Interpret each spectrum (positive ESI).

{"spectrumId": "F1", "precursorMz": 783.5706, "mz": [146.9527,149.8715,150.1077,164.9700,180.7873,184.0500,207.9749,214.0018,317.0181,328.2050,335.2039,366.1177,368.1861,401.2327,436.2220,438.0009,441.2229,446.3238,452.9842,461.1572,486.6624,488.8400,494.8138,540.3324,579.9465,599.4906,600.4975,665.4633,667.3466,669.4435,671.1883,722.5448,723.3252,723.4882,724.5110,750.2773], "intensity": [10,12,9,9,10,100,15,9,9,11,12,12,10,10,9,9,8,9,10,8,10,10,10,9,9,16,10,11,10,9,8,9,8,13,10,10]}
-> A weak lead: PC 36:4, C44H80NO8P, [M+H]+. What was isolated is the M+1 isotope of that ion. RT 5.0 min.

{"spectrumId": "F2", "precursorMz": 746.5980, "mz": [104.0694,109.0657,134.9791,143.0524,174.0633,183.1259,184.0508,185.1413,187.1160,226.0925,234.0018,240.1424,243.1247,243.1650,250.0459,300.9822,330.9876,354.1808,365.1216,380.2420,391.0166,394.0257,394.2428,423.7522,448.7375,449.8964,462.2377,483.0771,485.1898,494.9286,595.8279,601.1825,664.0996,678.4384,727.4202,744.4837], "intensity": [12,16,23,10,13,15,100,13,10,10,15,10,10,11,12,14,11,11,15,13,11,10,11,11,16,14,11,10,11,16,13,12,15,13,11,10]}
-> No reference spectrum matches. No formula scored well. RT 4.6 min.

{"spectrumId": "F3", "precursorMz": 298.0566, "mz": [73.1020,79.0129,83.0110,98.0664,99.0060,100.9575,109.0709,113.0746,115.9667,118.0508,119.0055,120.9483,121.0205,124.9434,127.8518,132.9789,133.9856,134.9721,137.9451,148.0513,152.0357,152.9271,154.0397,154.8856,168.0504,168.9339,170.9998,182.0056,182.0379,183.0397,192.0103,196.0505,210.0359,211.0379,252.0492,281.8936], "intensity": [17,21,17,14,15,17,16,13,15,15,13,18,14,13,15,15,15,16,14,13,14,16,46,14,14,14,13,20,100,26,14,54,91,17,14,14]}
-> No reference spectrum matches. No formula scored well. RT 2.3 min.

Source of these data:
MS platform: maXis
Method: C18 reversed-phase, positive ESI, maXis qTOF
Run type: pooled QC
Data set: Cross Sectional CF Sputum Samples
